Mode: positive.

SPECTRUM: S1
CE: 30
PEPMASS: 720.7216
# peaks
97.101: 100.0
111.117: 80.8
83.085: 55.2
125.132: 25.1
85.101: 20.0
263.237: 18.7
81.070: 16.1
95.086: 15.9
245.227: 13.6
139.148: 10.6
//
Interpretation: Likely the lipid Cer 47:0;O3 (C47H95NO4, [M+H-H2O]+). This scan alone may not settle the call. The spectrum may be mixed. Eluted at 20.4 min.
Peaks: 263.237: C18H31O+; 139.148: C10H19+; 125.132: C9H17+; 111.117: C8H15+; 97.101: C7H13+; 95.086: C7H11+; 85.101: C6H13+; 83.085: C6H11+; 81.070: C6H9+

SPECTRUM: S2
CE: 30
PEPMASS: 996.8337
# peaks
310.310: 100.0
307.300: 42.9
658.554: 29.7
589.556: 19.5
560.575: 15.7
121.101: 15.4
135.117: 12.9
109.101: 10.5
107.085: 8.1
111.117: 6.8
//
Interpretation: Tentatively CCCCCCC=CCCCCCCCC(=O)OC(COCCCCCCCCCCC=CCCCCCCCC)COP(=O)(O)OCCNC(=O)CCCCCCCCCCCCCCCCC or a related isomer (C59H114NO8P, [M+H]+). Eluted at 20.4 min.
Peaks: 658.554: C38H77NO5P+; 589.556: C39H73O3+; 560.575: C38H74NO+; 310.310: C20H40NO+; 307.300: C21H39O+; 135.117: C10H15+; 121.101: C9H13+; 111.117: C8H15+; 109.101: C8H13+; 107.085: C8H11+

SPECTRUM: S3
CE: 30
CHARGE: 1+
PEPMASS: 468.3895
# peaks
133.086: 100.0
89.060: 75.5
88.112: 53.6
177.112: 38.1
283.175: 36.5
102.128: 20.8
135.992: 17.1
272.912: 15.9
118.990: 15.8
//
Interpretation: Best ion formula, uncertain: C24H54NO7+. Class: Organooxygen compounds. Eluted at 20.4 min.
Peaks: 283.175: C12H27O7+

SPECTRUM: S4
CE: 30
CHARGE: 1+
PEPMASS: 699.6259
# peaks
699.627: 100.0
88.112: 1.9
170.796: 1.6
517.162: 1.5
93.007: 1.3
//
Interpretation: Composition C44H84NaO4+; not identified further. Another ion of the same compound would help confirm this. Eluted at 20.4 min.

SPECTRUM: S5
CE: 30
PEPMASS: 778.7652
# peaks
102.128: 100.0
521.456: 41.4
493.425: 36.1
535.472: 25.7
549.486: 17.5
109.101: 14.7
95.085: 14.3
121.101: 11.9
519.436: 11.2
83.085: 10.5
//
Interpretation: Best ion formula, uncertain: C50H100NO4+. The spectrum may be mixed. Eluted at 20.4 min.
Peaks: 121.101: C9H13+; 109.101: C8H13+; 95.085: C7H11+; 83.085: C6H11+

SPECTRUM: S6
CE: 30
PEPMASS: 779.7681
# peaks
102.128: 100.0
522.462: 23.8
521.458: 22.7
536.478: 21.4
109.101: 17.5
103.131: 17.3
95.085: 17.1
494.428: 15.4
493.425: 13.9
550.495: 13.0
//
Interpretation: Best ion formula, uncertain: C50H100NO4+. What was isolated is the M+1 isotope of that ion. Eluted at 20.4 min.

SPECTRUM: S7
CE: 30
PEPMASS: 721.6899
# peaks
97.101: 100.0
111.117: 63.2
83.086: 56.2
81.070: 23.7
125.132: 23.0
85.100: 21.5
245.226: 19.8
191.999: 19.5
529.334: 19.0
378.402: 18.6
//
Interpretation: Composition C46H90NO4+; not identified further. What was isolated is the M+1 isotope of that ion. Eluted at 20.4 min.

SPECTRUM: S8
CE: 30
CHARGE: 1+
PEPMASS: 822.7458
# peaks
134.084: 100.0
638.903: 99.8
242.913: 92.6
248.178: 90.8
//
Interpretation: Best ion formula, uncertain: C51H98NO6+. What was isolated is the M+2 isotope of that ion. Eluted at 20.4 min.

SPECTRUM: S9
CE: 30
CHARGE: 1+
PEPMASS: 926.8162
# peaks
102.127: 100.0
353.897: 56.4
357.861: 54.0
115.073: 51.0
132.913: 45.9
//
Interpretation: Best ion formula, uncertain: C59H108NO6+. Eluted at 20.4 min.

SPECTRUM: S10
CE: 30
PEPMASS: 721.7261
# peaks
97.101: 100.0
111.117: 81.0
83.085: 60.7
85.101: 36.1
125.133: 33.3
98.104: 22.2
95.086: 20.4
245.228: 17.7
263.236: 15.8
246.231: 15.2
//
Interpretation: Likely the lipid Cer 47:0;O3 (C47H95NO4, [M+H-H2O]+). What was isolated is the M+1 isotope of that ion. The spectrum may be mixed. Eluted at 20.4 min.

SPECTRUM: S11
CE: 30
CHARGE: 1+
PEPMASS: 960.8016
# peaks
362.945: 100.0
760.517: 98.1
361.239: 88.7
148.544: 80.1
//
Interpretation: Composition C62H106NO6+; not identified further. This scan alone may not settle the call. Some main peaks are unassigned, so the spectrum may be mixed. Eluted at 20.4 min.

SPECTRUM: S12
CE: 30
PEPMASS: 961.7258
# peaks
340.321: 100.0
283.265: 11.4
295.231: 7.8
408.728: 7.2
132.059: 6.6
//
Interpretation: Composition C62H98NaO6+; not identified further. Another ion of the same compound would help confirm this. Some main peaks are unassigned, so the spectrum may be mixed. The spectrum may be mixed. Eluted at 20.4 min.

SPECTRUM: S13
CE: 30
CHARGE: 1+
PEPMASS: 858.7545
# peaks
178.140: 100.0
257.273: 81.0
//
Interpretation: Composition C54H100NO6+; not identified further. This scan alone may not settle the call. Some main peaks are unassigned, so the spectrum may be mixed. Eluted at 20.4 min.

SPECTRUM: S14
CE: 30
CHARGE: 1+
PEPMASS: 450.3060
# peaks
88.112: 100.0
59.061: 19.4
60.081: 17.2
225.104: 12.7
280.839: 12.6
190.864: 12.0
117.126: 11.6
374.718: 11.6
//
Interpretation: Best ion formula, uncertain: C22H44NO8+. Another ion of the same compound would help confirm this. The spectrum may be mixed. Eluted at 20.4 min.
Peaks: 88.112: C5H14N+; 60.081: C3H10N+

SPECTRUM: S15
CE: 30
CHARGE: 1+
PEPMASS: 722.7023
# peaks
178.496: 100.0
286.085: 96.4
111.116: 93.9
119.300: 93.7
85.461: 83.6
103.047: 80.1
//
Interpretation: Best ion formula, uncertain: C46H92NO4+. Another ion of the same compound would help confirm this. Some main peaks are unassigned, so the spectrum may be mixed. Eluted at 20.4 min.

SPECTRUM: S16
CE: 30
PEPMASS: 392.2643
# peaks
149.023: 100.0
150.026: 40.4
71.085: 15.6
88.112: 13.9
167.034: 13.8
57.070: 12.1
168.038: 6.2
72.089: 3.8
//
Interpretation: Best ion formula, uncertain: C19H38NO7+. Another ion of the same compound would help confirm this. The spectrum may be mixed. Eluted at 20.4 min.
Peaks: 167.034: C8H7O4+; 149.023: C8H5O3+; 88.112: C5H14N+; 71.085: C5H11+; 57.070: C4H9+

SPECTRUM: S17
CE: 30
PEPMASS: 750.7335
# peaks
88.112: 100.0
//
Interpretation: Best ion formula, uncertain: C48H96NO4+. This scan alone may not settle the call. The spectrum may be mixed. Eluted at 20.4 min.

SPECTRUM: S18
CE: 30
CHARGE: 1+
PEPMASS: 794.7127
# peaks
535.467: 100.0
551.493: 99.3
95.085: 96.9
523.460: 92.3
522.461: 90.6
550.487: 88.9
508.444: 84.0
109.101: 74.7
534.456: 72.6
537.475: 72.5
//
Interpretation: Fragments with one fitting formula: 109.101 C8H13+, 95.085 C7H11+. Eluted at 20.4 min.

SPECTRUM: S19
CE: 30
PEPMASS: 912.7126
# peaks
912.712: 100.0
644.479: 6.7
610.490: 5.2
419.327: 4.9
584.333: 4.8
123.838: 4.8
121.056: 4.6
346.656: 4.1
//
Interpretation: Composition C58H96NaO6+; not identified further. What was isolated is the M+1 isotope of that ion. Eluted at 20.4 min.

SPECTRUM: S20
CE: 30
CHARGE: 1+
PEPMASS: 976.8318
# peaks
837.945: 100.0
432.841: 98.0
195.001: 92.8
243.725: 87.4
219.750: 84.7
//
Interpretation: Best ion formula, uncertain: C63H110NO6+. This scan alone may not settle the call. Some main peaks are unassigned, so the spectrum may be mixed. Eluted at 20.4 min.

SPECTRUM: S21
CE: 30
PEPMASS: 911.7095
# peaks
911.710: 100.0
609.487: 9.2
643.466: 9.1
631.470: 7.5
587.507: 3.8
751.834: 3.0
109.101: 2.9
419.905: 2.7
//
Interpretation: Best ion formula, uncertain: C58H96NaO6+. Eluted at 20.4 min.
Peaks: 911.710: precursor; 609.487: C40H65O4+; 109.101: C8H13+

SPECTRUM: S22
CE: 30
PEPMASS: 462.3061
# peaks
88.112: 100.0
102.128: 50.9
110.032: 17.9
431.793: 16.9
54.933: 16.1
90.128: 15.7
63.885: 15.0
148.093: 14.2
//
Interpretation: Fragments with one fitting formula: 102.128 C6H16N+, 88.112 C5H14N+. Ranked ion formulas (unconfirmed): C23H44NO8+ (42% of fragment height). Eluted at 20.4 min.

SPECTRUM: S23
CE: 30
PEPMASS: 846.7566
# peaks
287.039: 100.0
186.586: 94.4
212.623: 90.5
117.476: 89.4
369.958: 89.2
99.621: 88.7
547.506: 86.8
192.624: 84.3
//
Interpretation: Best ion formula, uncertain: C53H100NO6+. This scan alone may not settle the call. Some main peaks are unassigned, so the spectrum may be mixed. The spectrum may be mixed. Eluted at 20.4 min.

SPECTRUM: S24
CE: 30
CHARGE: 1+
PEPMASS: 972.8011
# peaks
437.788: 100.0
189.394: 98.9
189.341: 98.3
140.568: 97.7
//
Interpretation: Best ion formula, uncertain: C63H106NO6+. This scan alone may not settle the call. Some main peaks are unassigned, so the spectrum may be mixed. Eluted at 20.4 min.

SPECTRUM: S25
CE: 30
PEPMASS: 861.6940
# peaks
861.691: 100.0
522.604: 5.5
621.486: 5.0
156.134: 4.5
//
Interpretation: Composition C54H94NaO6+; not identified further. Another ion of the same compound would help confirm this. Eluted at 20.5 min.

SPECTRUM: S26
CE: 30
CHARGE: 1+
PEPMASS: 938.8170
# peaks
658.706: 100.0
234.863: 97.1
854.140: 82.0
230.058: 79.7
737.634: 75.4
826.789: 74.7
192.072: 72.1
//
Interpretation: Best ion formula, uncertain: C60H108NO6+. Eluted at 20.4 min.

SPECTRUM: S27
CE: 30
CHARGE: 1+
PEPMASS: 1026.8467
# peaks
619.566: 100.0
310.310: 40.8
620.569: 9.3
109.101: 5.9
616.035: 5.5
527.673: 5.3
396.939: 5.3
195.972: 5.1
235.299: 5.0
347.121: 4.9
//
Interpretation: Best ion formula, uncertain: C60H117NO9P+. Eluted at 20.4 min.
Peaks: 619.566: C40H75O4+; 310.310: C20H40NO+; 109.101: C8H13+
Possible structures for C60H116NO9P [M+H]+ (probability): CCCCCCCCCC=CCCCCC(=O)OCC(COP(=O)(O)OCCNC(=O)CCCCCCCCCCCCCCCCC)OC(=O)CCCCCCCCCCCCCCCCCCCC 4%; CCCCCCCCCCCC=CCCCCC(=O)OCC(COP(=O)(O)OCCNC(=O)CCCCCCCCCCCCCCCCC)OC(=O)CCCCCCCCCCCCCCCCCC 4%; CCCCCCCCCCCC=CCCCCC(=O)OC(COC(=O)CCCCCCCCCCCCCCCCCC)COP(=O)(O)OCCNC(=O)CCCCCCCCCCCCCCCCC 3%; none of these 89%

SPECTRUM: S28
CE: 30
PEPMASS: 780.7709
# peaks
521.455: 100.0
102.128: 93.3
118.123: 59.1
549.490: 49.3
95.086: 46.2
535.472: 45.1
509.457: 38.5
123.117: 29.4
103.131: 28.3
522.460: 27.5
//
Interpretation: Best ion formula, uncertain: C50H100NO4+. What was isolated is the M+2 isotope of that ion. Eluted at 20.4 min.

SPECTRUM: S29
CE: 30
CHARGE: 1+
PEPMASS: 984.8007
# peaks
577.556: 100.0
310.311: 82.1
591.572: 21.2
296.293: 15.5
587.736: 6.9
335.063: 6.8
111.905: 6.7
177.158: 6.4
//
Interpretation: Best ion formula, uncertain: C62H107NNaO6+. Another ion of the same compound would help confirm this. Eluted at 20.4 min.
Peaks: 591.572: C39H75O3+; 577.556: C38H73O3+; 310.311: C20H40NO+

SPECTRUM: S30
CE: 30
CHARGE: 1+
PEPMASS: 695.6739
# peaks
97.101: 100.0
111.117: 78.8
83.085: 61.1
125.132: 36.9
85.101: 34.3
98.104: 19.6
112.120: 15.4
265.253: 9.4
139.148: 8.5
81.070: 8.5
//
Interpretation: Composition C44H88NO4+; not identified further. What was isolated is the M+1 isotope of that ion. Eluted at 20.4 min.

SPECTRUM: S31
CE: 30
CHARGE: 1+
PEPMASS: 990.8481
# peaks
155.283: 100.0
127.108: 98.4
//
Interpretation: Best ion formula, uncertain: C64H112NO6+. This scan alone may not settle the call. Some main peaks are unassigned, so the spectrum may be mixed. Eluted at 20.4 min.

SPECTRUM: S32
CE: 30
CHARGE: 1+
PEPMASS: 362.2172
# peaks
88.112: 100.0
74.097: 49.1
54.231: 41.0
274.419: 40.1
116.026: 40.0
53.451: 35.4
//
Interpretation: Best ion formula, uncertain: C17H32NO7+. This scan alone may not settle the call. Eluted at 20.4 min.
Peaks: 88.112: C5H14N+; 74.097: C4H12N+

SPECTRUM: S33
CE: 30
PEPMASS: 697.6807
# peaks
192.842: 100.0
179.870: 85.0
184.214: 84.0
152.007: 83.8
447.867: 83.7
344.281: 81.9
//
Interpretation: Best ion formula, uncertain: C43H89N2O4+. Another ion of the same compound would help confirm this. Eluted at 20.4 min.

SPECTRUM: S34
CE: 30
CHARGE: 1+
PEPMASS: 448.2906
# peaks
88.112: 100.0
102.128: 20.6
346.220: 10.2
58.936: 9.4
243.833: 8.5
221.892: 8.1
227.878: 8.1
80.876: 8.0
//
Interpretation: Fragments with one fitting formula: 102.128 C6H16N+, 88.112 C5H14N+. Ranked ion formulas (unconfirmed): C22H42NO8+ (45% of fragment height). Eluted at 20.4 min.

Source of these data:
Organism or sample type: Caenorhabditis elegans
MS platform: Thermo Orbitrap ID-X Tribrid
Medium: NGM plates with OP50, 51 mM NaCl
Time: day 1 adult
Material: whole worms (day 1 adults)
Genotype: osm-8(dr170) mutant
Method: positive mode lipidomics, C18
Sample: sample source: C.Elegans tissue
Title: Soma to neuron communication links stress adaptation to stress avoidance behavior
